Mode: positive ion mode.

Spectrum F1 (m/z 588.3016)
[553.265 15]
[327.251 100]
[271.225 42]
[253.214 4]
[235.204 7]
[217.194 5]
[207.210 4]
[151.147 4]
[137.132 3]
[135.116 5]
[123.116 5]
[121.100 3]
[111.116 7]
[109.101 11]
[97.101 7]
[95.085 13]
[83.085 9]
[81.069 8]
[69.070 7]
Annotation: Neutral losses: H2O + NH3 to 553.265. Fragments with one fitting formula: 135.116 C10H15+, 123.116 C9H15+, 111.116 C8H15+, 109.101 C8H13+, 97.101 C7H13+, 95.085 C7H11+, 83.085 C6H11+, 81.069 C6H9+, 69.070 C5H9+. Tentative formulas, best first: C25H50NO12S+, score 0.09. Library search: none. Retention time: 461 s.

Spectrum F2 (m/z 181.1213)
[181.121 100] = C11H17O2+ precursor
[164.069 1]
[163.111 19] = C11H15O+ (H2O lost)
[157.973 3]
[153.127 1] = C10H17O+ (CO lost)
[145.100 4] = C11H13+ (2 H2O lost)
[139.962 2]
[139.074 3] = C8H11O2+ (C3H6 lost)
[137.132 1] = C10H17+ (CO2 lost)
[135.116 18] = C10H15+ (CH2O2 lost)
[135.080 1] = C9H11O+ (C2H6O lost)
[129.978 3]
[125.059 5] = C7H9O2+ (C4H8 lost)
[123.080 2] = C8H11O+ (C3H6O lost)
[121.100 9] = C9H13+ (C2H4O2 lost)
[121.064 1] = C8H9O+ (C3H8O lost)
[119.085 1] = C9H11+ (C2H6O2 lost)
[112.966 1]
[111.968 8]
[109.100 1] = C8H13+ (C3H4O2 lost)
[107.085 9] = C8H11+ (C3H6O2 lost)
[97.064 1] = C6H9O+ (C5H8O lost)
[96.972 1]
[95.973 1]
[95.085 6] = C7H11+ (C4H6O2 lost)
[95.049 1] = C6H7O+ (C5H10O lost)
[93.069 3] = C7H9+ (C4H8O2 lost)
[83.085 1] = C6H11+ (C5H6O2 lost)
[83.049 1] = C5H7O+ (C6H10O lost)
[81.069 3] = C6H9+ (C5H8O2 lost)
[79.054 1] = C6H7+ (C5H10O2 lost)
[70.941 1]
[69.070 1] = C5H9+ (C6H8O2 lost)
[67.054 1]
[59.049 1] = C3H7O+ (C8H10O lost)
[57.070 1] = C4H9+ (C7H8O2 lost)
Annotation: Likely Dihydroactinidiolide, CC1(C)CCCC2(C)OC(=O)C=C12 (C11H16O2, [M+H]+). Class: Benzofurans. Estimated probability 0.71. Retention time: 462 s.
Ranked candidates for C11H16O2 [M+H]+: Dihydroactinidiolide, CC1(C)CCCC2(C)OC(=O)C=C12, p=71% | something else, p=29%

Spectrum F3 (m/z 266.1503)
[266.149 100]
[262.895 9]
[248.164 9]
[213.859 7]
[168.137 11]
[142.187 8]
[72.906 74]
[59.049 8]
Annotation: The ion is C13H25KNO2+. Another ion of the same compound would help confirm this. Retention time: 464 s.

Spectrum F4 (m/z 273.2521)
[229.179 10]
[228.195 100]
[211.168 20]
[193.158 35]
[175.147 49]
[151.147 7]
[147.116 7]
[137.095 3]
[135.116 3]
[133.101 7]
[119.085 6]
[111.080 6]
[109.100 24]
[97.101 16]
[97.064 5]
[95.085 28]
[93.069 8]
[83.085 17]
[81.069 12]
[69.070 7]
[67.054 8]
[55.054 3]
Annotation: Neutral losses: C2H7N to 228.195. Fragments with one fitting formula: 97.101 C7H13+, 83.085 C6H11+, 69.070 C5H9+, 67.054 C5H7+. Tentative formulas, best first: C15H33N2O2+, score 0.16. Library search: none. Retention time: 464 s.

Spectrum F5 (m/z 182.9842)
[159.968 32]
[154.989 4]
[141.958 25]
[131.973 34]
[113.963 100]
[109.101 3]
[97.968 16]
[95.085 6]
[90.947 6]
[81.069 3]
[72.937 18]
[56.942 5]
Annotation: Likely inorganic or metal-containing ion. Estimated probability 0.80. Retention time: 466 s.

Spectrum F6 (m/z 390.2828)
[323.219 92] = C19H31O4+ (CH9NO2 lost)
[305.209 48] = C19H29O3+ (CH11NO3 lost)
[291.194 67] = C18H27O3+ (C2H13NO3 lost)
[273.184 50] = C18H25O2+ (C2H15NO4 lost)
[265.179 38]
[233.152 23]
[227.162 22]
[225.147 21]
[203.126 19] = C10H19O4+ (C10H21NO2 lost)
[195.137 36] = C12H19O2+ (C8H21NO4 lost)
[193.121 45] = C12H17O2+ (C8H23NO4 lost)
[177.126 17] = C12H17O+
[159.116 23] = C12H15+
[149.131 20] = C11H17+
[149.095 17] = C10H13O+
[147.116 20] = C11H15+
[145.100 21] = C11H13+
[137.095 17] = C9H13O+
[135.080 17] = C9H11O+
[131.085 23] = C10H11+
[125.095 27] = C8H13O+
[123.080 21] = C8H11O+
[121.100 20] = C9H13+
[119.085 24] = C9H11+
[109.101 27] = C8H13+
[109.064 36] = C7H9O+
[107.085 24] = C8H11+
[99.080 33] = C6H11O+
[97.064 100] = C6H9O+
[95.085 24] = C7H11+
[95.049 23] = C6H7O+
[93.069 21] = C7H9+
[83.085 18] = C6H11+
[81.069 54] = C6H9+
[69.070 21] = C5H9+
[67.054 17] = C5H7+
Annotation: Ion C20H40NO6+, likely [M+NH4]+ of C20H36O6; structure open. Estimated probability 0.90. Retention time: 468 s.

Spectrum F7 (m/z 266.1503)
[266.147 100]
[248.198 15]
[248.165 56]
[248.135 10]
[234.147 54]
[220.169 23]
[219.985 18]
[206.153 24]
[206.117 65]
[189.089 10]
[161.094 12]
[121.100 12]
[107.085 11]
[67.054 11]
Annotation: The ion is C13H25KNO2+. Another ion of the same compound would help confirm this. Retention time: 470 s.

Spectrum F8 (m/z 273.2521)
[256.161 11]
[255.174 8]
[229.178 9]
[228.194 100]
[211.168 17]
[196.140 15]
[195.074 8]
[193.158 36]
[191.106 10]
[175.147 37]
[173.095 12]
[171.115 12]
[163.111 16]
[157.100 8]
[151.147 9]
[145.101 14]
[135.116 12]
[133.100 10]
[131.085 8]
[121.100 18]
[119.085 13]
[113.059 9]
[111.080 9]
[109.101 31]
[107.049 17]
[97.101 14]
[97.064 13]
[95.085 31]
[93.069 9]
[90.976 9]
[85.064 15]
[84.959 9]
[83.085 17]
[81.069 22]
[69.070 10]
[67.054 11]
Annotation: Neutral losses: C2H7N to 228.194. Fragments with one fitting formula: 97.101 C7H13+, 85.064 C5H9O+, 83.085 C6H11+, 69.070 C5H9+, 67.054 C5H7+. Tentative formulas, best first: C15H33N2O2+, score 0.17. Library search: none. Retention time: 470 s.

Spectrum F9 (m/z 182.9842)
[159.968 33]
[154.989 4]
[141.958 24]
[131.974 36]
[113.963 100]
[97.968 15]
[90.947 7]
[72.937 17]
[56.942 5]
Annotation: Likely inorganic or metal-containing ion. Estimated probability 0.80. Retention time: 472 s.

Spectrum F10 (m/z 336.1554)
[319.129 25] = C15H24ClO5+ (NH3 lost)
[259.108 44] = C13H20ClO3+ (C2H7NO2 lost)
[241.098 25] = C13H18ClO2+ (C2H9NO3 lost)
[223.132 19] = C13H19O3+ (C2H8ClNO2 lost)
[222.184 4]
[213.103 4] = C12H18ClO+ (C3H9NO4 lost)
[205.121 11] = C13H17O2+ (C2H10ClNO3 lost)
[199.087 4]
[177.127 4] = C12H17O+ (C3H10ClNO4 lost)
[147.064 4]
[139.075 4] = C8H11O2+ (C7H16ClNO3 lost)
[131.062 24] = C7H12Cl+
[129.054 100] = C6H9O3+
[113.059 3]
[101.059 74] = C5H9O2+
[95.085 17] = C7H11+
[89.015 3]
[83.049 6] = C5H7O+
[55.054 8] = C4H7+
Annotation: Ion C15H27ClNO5+, likely [M+NH4]+ of C15H23ClO5; structure open. Estimated probability 0.79. Retention time: 472 s.

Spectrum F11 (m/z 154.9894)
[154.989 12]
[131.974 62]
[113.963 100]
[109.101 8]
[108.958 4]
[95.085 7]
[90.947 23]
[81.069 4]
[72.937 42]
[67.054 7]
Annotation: Likely inorganic or metal-containing ion. Estimated probability 0.80. Retention time: 474 s.

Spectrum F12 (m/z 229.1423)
[229.140 8] = C12H21O4+ precursor
[212.171 8]
[194.161 22]
[176.151 44]
[152.151 7]
[151.111 5] = C10H15O+ (C2H6O3 lost)
[148.119 6]
[139.111 100] = C9H15O+ (C3H6O3 lost)
[134.104 9]
[133.100 10] = C10H13+ (C2H8O4 lost)
[124.120 6]
[123.116 5] = C9H15+ (C3H6O4 lost)
[121.100 7] = C9H13+ (C3H8O4 lost)
[120.088 5]
[119.085 6] = C9H11+ (C3H10O4 lost)
[111.116 81] = C8H15+ (C4H6O4 lost)
[111.080 6] = C7H11O+ (C5H10O3 lost)
[110.104 27]
[109.101 26] = C8H13+ (C4H8O4 lost)
[98.104 12]
[97.101 17] = C7H13+ (C5H8O4 lost)
[97.064 6] = C6H9O+ (C6H12O3 lost)
[96.088 36]
[95.085 88] = C7H11+ (C5H10O4 lost)
[94.073 5]
[93.069 8] = C7H9+ (C5H12O4 lost)
[91.038 10] = C3H7O3+ (C9H14O lost)
[84.088 14]
[83.085 22] = C6H11+ (C6H10O4 lost)
[82.073 13]
[81.069 22] = C6H9+ (C6H12O4 lost)
[70.073 5]
[69.070 82] = C5H9+ (C7H12O4 lost)
[68.057 6]
[67.054 16] = C5H7+ (C7H14O4 lost)
[55.054 13] = C4H7+ (C8H14O4 lost)
Annotation: Ion C12H21O4+, likely [M+H]+ of C12H20O4; structure open. Estimated probability 0.80. Retention time: 475 s.

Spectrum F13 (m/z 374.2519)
[342.142 72]
[339.214 68] = C19H31O5+ (H2O + NH3 lost)
[338.304 11]
[321.204 21] = C19H29O4+ (2 H2O + NH3 lost)
[307.188 28] = C18H27O4+ (CH9NO2 lost)
[300.132 100]
[289.179 33] = C18H25O3+ (CH11NO3 lost)
[287.137 34]
[271.168 14] = C18H23O2+ (CH13NO4 lost)
[255.112 11]
[203.126 25] = C10H19O4+ (C9H17NO2 lost)
[193.121 9] = C12H17O2+ (C7H19NO4 lost)
[186.148 35] = C10H20NO2+ (C9H16O4 lost)
[153.090 10] = C9H13O2+
[144.065 12]
[139.075 10] = C8H11O2+
[138.054 10]
[137.095 15] = C9H13O+
[135.080 10] = C9H11O+
[125.095 26] = C8H13O+
[111.080 20] = C7H11O+
[109.100 19] = C8H13+
[109.064 14] = C7H9O+
[107.966 8]
[107.085 15] = C8H11+
[100.111 52]
[97.101 14] = C7H13+
[97.064 13] = C6H9O+
[95.085 13] = C7H11+
[93.069 18] = C7H9+
[90.976 11]
[83.085 9] = C6H11+
[81.069 14] = C6H9+
[72.080 10]
[69.033 10] = C4H5O+
[67.054 9] = C5H7+
Annotation: The ion is C19H36NO6+. This scan alone may not settle the call. Estimated probability 0.90. Retention time: 476 s.

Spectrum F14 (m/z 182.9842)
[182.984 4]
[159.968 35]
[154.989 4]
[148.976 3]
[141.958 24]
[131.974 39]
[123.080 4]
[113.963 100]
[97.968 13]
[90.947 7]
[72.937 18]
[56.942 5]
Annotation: Likely inorganic or metal-containing ion. Estimated probability 0.80. Retention time: 478 s.

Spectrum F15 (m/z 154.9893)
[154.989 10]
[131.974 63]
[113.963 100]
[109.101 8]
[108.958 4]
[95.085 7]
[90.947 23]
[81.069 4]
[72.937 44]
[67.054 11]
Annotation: Likely inorganic or metal-containing ion. Estimated probability 0.80. Retention time: 481 s.

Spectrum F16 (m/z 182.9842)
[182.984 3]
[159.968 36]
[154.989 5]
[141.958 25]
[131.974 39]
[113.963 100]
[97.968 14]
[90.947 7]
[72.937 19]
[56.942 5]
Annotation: Likely inorganic or metal-containing ion. Estimated probability 0.80. Retention time: 483 s.

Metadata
Listed for the study as a whole: environmental samples, Synechococcus
Acquired on: Q Exactive Plus
Preparation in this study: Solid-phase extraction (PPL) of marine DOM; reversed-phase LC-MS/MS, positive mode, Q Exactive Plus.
Material: algal extract
Method: positive mode MS2, Q Exactive Plus
Project: DOM Inter-Laboratory-LCMS-2021-Lab030
